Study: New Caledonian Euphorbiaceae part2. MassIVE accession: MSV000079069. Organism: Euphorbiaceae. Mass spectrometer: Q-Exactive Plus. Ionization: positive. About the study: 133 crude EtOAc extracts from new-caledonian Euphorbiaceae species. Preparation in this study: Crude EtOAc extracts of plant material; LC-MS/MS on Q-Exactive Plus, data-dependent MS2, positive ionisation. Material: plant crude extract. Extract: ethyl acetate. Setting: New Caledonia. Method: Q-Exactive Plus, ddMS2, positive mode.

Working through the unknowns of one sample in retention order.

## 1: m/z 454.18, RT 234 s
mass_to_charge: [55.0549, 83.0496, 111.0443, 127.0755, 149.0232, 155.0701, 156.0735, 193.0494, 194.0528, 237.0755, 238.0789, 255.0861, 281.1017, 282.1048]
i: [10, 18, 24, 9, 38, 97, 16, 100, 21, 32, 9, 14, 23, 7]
C22H29O10+; most likely C22H28O10 as [M+H]+. No structure assigned. The selected precursor is its M+1 isotope peak. Confidence 0.73.

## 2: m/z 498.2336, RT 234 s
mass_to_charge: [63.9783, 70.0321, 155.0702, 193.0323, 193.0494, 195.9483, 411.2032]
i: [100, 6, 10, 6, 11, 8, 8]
No confident match or formula.

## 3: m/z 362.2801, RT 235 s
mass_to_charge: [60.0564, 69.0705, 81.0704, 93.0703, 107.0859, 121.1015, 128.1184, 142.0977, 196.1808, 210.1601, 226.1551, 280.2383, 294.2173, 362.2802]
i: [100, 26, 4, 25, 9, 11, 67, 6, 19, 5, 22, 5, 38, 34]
Low-mass fragments fit 107.0859 C8H11+, 93.0703 C7H9+, 69.0705 C5H9+.

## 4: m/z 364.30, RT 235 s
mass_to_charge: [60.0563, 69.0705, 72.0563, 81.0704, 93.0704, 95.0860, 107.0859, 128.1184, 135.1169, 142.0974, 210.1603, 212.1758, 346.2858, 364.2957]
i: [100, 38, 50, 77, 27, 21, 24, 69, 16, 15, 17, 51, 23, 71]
Low-mass fragments fit 142.0974 C6H12N3O+, 107.0859 C8H11+, 95.0860 C7H11+, 93.0704 C7H9+, 81.0704 C6H9+, 69.0705 C5H9+.

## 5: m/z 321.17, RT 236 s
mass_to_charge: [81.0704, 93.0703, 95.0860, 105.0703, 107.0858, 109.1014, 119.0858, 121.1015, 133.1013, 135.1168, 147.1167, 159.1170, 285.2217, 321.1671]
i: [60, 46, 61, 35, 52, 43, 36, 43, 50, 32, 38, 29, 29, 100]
Low-mass fragments fit 119.0858 C9H11+, 109.1014 C8H13+, 107.0858 C8H11+, 105.0703 C8H9+, 95.0860 C7H11+, 93.0703 C7H9+, 81.0704 C6H9+.

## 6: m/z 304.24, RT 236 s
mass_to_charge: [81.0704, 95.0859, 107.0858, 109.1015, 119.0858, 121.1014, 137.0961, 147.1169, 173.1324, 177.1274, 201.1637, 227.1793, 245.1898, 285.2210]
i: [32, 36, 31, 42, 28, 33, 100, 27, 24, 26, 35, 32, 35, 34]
Low-mass fragments fit 173.1324 C13H17+, 119.0858 C9H11+, 109.1015 C8H13+, 107.0858 C8H11+, 95.0859 C7H11+, 81.0704 C6H9+.

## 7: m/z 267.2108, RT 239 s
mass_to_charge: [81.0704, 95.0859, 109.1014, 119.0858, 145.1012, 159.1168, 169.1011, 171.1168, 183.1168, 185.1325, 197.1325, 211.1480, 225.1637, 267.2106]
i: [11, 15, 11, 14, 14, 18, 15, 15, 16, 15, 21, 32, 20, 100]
Low-mass fragments fit 171.1168 C13H15+, 169.1011 C13H13+, 119.0858 C9H11+, 109.1014 C8H13+, 95.0859 C7H11+, 81.0704 C6H9+.

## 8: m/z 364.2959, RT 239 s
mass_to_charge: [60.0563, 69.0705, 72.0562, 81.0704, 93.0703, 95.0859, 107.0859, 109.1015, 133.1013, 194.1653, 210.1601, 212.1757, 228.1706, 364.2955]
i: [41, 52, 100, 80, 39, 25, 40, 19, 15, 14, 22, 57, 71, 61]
Low-mass fragments fit 109.1015 C8H13+, 107.0859 C8H11+, 95.0859 C7H11+, 93.0703 C7H9+, 81.0704 C6H9+, 69.0705 C5H9+.

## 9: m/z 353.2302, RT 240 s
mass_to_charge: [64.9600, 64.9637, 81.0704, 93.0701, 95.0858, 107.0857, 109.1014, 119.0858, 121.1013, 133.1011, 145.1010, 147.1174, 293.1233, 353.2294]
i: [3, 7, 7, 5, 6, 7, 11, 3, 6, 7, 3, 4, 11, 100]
Low-mass fragments fit 119.0858 C9H11+, 109.1014 C8H13+, 107.0857 C8H11+, 95.0858 C7H11+, 93.0701 C7H9+, 81.0704 C6H9+.

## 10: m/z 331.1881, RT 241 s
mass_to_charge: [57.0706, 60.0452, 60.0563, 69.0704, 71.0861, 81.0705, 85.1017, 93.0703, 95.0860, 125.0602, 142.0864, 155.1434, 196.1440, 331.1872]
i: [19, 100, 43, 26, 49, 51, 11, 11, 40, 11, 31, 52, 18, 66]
Low-mass fragments fit 95.0860 C7H11+, 93.0703 C7H9+, 85.1017 C6H13+, 81.0705 C6H9+, 71.0861 C5H11+, 69.0704 C5H9+, 60.0452 C2H6NO+, 57.0706 C4H9+.

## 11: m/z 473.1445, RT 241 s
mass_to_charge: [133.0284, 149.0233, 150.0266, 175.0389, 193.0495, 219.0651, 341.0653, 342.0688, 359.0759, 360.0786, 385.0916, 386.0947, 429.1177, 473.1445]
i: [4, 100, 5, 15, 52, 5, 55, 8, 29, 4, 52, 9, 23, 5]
No confident match or formula.

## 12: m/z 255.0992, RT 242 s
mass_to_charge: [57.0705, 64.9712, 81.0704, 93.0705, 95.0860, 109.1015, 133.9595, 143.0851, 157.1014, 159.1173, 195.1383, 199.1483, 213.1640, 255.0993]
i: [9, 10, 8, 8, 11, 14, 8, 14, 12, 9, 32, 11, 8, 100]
Low-mass fragments fit 157.1014 C12H13+, 109.1015 C8H13+, 95.0860 C7H11+, 93.0705 C7H9+, 81.0704 C6H9+, 57.0705 C4H9+.

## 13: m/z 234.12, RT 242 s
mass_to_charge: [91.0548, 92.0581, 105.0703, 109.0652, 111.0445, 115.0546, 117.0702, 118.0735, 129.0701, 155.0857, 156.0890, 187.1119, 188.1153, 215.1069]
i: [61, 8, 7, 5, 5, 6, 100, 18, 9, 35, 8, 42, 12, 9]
Tentatively Dihydrokavain, COC1=CC(=O)OC(CCc2ccccc2)C1 (C14H16O3, [M+H]+). Class: Kavalactones. The selected precursor is its M+1 isotope peak. Confidence 0.60.

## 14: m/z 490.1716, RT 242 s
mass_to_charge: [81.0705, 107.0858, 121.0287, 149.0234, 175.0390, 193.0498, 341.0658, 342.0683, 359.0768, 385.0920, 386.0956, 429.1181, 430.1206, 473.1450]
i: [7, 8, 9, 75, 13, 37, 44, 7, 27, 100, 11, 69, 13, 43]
Low-mass fragments fit 107.0858 C8H11+, 81.0705 C6H9+.

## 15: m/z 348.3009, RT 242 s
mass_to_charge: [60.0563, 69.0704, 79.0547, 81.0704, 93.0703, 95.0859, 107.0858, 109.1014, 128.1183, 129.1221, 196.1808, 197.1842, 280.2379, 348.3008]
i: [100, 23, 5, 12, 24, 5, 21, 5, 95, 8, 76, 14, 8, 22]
Low-mass fragments fit 107.0858 C8H11+, 95.0859 C7H11+, 93.0703 C7H9+, 81.0704 C6H9+, 69.0704 C5H9+.
